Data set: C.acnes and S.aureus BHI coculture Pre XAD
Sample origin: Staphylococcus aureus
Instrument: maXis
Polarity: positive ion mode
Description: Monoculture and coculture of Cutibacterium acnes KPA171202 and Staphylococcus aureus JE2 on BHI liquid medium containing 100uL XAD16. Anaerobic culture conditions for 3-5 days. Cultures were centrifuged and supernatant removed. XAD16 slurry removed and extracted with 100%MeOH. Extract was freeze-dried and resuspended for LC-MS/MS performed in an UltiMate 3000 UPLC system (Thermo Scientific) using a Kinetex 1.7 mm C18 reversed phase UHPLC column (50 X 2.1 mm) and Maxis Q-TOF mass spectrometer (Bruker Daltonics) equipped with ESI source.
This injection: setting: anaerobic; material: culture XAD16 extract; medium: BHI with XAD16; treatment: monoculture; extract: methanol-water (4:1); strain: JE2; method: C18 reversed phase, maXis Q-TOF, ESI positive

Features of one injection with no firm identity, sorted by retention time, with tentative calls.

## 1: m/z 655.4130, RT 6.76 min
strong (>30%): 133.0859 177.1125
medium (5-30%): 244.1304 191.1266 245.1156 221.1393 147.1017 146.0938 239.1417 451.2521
Small ions: 147.1017 C7H15O3+, 133.0859 C6H13O3+.

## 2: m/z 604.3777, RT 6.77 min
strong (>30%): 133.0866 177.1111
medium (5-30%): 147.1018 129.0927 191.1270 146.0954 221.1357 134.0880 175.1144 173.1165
Small ions: 147.1018 C7H15O3+, 133.0866 C6H13O3+.

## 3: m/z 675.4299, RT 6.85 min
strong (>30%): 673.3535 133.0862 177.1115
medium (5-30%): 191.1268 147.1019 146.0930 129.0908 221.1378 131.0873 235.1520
Small ions: 147.1019 C7H15O3+, 133.0862 C6H13O3+.

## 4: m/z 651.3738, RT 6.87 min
strong (>30%): 244.1288 [C10H18N3O4+]
medium (5-30%): 309.1803 [C16H25N2O4+] 133.0861 147.0765 [C5H11N2O3+] 245.1323 177.1112 191.1283 227.1040 [C11H11N6+] 310.1811
weak (<5%): 147.0995
Tentative composition C31H51N6O9+. This scan alone may not settle the call. (p = 0.73)

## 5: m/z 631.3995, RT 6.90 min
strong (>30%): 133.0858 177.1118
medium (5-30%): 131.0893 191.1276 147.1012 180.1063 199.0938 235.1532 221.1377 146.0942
Unassigned.

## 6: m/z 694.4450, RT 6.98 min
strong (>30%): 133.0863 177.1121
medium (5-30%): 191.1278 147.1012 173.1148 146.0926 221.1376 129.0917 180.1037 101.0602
Small ions: 133.0863 C6H13O3+, 129.0917 C7H13O2+, 101.0602 C5H9O2+.

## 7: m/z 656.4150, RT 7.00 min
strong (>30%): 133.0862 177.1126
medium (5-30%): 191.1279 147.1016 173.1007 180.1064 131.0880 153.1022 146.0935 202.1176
Small ions: 153.1022 C8H13N2O+, 147.1016 C7H15O3+, 133.0862 C6H13O3+.

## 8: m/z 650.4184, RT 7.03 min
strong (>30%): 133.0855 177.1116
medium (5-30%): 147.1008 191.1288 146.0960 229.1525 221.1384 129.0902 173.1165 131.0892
Small ions: 146.0960 C10H12N+.

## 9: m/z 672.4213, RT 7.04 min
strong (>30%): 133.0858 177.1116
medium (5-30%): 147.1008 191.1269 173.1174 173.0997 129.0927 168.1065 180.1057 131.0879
Small ions: 173.1174 C9H17O3+.

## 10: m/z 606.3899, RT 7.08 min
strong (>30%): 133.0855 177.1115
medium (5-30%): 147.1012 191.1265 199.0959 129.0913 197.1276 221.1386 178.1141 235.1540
Small ions: 129.0913 C7H13O2+.

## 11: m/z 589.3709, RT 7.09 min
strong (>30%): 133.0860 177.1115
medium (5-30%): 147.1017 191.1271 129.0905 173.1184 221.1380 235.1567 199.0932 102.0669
Small ions: 147.1017 C7H15O3+, 133.0860 C6H13O3+.

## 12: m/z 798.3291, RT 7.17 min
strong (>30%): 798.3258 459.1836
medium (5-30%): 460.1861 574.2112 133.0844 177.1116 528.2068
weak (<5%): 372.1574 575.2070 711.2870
C35H49N7NaO13+; most likely C35H49N7O13 as [M+Na]+. No structure assigned. This ion alone may not settle the call. (p = 0.84)

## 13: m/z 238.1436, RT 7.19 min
strong (>30%): 178.1233 [C11H16NO+ (C2H4O2 lost)]
medium (5-30%): 179.1286 136.1131 238.1409 [C13H20NO3+ precursor] 148.0761 [C9H10NO+ (C4H10O2 lost)] 109.0665
weak (<5%): 149.0831 150.1293 137.0966 119.0840
C13H20NO3+; most likely C13H19NO3 as [M+H]+. No structure assigned. This scan alone may not settle the call. (p = 0.82)

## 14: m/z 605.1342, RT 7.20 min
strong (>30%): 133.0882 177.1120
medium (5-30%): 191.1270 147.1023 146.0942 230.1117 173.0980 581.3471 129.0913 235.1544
Small ions: 147.1023 C7H15O3+, 129.0913 C7H13O2+.

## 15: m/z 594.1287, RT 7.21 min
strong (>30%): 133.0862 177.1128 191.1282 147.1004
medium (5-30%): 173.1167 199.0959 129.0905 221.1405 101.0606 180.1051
Small ions: 133.0862 C6H13O3+.

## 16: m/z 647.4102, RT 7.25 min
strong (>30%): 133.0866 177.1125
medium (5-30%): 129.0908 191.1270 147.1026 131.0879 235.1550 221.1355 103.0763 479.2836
Small ions: 133.0866 C6H13O3+.

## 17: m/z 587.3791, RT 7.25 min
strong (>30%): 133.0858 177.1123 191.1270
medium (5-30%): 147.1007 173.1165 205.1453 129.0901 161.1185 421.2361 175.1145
Unassigned.

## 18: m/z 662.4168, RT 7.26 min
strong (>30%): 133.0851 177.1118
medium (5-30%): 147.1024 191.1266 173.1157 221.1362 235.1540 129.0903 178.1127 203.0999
Unassigned.

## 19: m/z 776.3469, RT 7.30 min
strong (>30%): 203.1017 [C8H15N2O4+] 411.1870
medium (5-30%): 383.1935 [C17H27N4O6+] 366.1651 [C17H24N3O6+] 159.0764 [C6H11N2O3+] 136.0744 [C6H8N4+•] 340.1512 133.0851 [C6H13O3+] 225.1210 365.1836
C35H50N7O13+; most likely C35H49N7O13 as [M+H]+. No structure assigned. Class: Polypeptides. (p = 0.87)

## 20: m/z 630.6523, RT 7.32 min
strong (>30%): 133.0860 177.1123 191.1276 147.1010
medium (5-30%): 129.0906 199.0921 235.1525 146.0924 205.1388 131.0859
Small ions: 146.0924 C5H12N3O2+, 133.0860 C6H13O3+, 131.0859 C10H11+.

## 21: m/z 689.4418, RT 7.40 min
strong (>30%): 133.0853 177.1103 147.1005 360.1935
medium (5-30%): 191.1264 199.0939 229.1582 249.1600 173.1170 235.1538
Not annotated.

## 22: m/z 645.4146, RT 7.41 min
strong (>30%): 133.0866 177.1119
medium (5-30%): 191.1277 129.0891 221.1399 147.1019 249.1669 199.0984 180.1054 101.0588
Small ions: 147.1019 C7H15O3+, 133.0866 C6H13O3+.

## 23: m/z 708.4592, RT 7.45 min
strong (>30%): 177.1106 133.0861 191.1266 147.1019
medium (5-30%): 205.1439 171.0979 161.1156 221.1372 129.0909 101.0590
Small ions: 147.1019 C7H15O3+, 133.0861 C6H13O3+.

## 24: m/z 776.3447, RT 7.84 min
strong (>30%): 203.1018 [C8H15N2O4+] 411.1839 225.1232 [C11H17N2O3+]
medium (5-30%): 159.0762 [C6H11N2O3+] 412.1885 187.0759 [C12H11O2+] 383.1887 [C12H27N6O8+] 136.0769 204.1053 546.2586
C35H50N7O13+; most likely C35H49N7O13 as [M+H]+. No structure assigned. Class: Polypeptides. This scan alone may not settle the call. (p = 0.89)

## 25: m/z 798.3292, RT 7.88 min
strong (>30%): 798.3288 [C35H49N7NaO13+ precursor] 459.1852
medium (5-30%): 574.2125 460.2027 133.0859 [C6H13O3+] 215.1399 558.2177 362.1359 575.2308 245.1139
C35H49N7NaO13+; most likely C35H49N7O13 as [M+Na]+. No structure assigned. This ion alone may not settle the call. (p = 0.80)

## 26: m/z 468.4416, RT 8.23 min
strong (>30%): 368.3527 [C23H46NO2+] 311.2923 468.4380 [C29H58NO3+ precursor]
medium (5-30%): 369.3551 102.0918 [C5H12NO+] 312.2955 328.3194 [C20H42NO2+] 184.1611 329.3287 123.1158
Tentatively CCCCCCCCCCCCCCCCCC(=O)OCCN1C(C)(C)CC(O)CC1(C)C or a related isomer (C29H57NO3, [M+H]+). This scan alone may not settle the call. (p = 0.65).
Ranked candidates for C29H57NO3 [M+H]+: CCCCCCCCCCCCCCCCCC(=O)OCCN1C(C)(C)CC(O)CC1(C)C, p=0.65; none of these, p=0.35

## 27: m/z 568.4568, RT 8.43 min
strong (>30%): 368.3520 [C23H46NO2+] 311.2933 [C20H39O2+]
medium (5-30%): 369.3570 102.0916 [C5H12NO+] 568.4597 [C33H62NO6+ precursor] 123.1177 [C9H15+] 282.2806 [C18H36NO+] 312.2971 310.3062 394.3637
C33H62NO6+; most likely C33H61NO6 as [M+H]+. No structure assigned. (p = 0.83).
Ranked candidates for C33H61NO6 [M+H]+: CCCCCCCCCCCCCCCCCC(=O)OCCN1C(C)(C)CC(OC(=O)CCC(=O)O)CC1(C)C (in silico), p=0.21; none of these, p=0.79

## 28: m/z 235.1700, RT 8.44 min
strong (>30%): 235.1702 [C15H23O2+ precursor] 179.1066 [C11H15O2+ (*c1cc(C=O)cc(C(C)(C)C)c1O)]
medium (5-30%): 120.0836 180.1143 123.0424 149.0957 [C10H13O+ (C5H10O lost)]
weak (<5%): 128.0150 138.0785 169.0358 111.0688
Likely 3,5-Ditert-butyl-4-hydroxybenzaldehyde, CC(C)(C)c1cc(C=O)cc(C(C)(C)C)c1O (C15H22O2, [M+H]+). (p = 0.89).
Ranked candidates for C15H22O2 [M+H]+: 3,5-Ditert-butyl-4-hydroxybenzaldehyde, CC(C)(C)c1cc(C=O)cc(C(C)(C)C)c1O, p=0.89; 3,5-Di-tert-butylsalicylaldehyde, CC(C)(C)c1cc(C=O)c(O)c(C(C)(C)C)c1, p=0.05; none of these, p=0.06

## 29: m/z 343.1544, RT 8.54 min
strong (>30%): 105.0336 [C7H5O+] 163.0750 [C10H11O2+]
medium (5-30%): 199.0876 164.0786 227.0823 106.0353
weak (<5%): 200.0934 209.0784 154.0671 140.0526
[M+H]+ of C20H22O5; best candidate, uncertain: Di(propylene glycol) dibenzoate, CC(COCC(C)OC(=O)c1ccccc1)OC(=O)c1ccccc1. Class: Benzene and substituted derivatives. (p = 0.51).
Ranked candidates for C20H22O5 [M+H]+: Di(propylene glycol) dibenzoate, CC(COCC(C)OC(=O)c1ccccc1)OC(=O)c1ccccc1, p=0.51; 2-(2-benzoyloxypropoxy)propyl benzoate, CC(COC(=O)c1ccccc1)OCC(C)OC(=O)c1ccccc1, p=0.11; 3-(3-benzoyloxypropoxy)propyl benzoate, O=C(OCCCOCCCOC(=O)c1ccccc1)c1ccccc1, p=0.07; 2-(1-benzoyloxypropan-2-yloxy)propyl benzoate, CC(COC(=O)c1ccccc1)OC(C)COC(=O)c1ccccc1, p=0.06; none of these, p=0.25

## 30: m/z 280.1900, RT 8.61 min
strong (>30%): 224.1285 [C12H18NO3+ (C4H8 lost)] 280.1913 [C16H26NO3+ precursor]
medium (5-30%): 225.1301 195.0879
weak (<5%): 152.1052 150.0911 178.1187 109.0650 251.0798
Tentative composition C16H26NO3+. This scan alone may not settle the call. (p = 0.77)
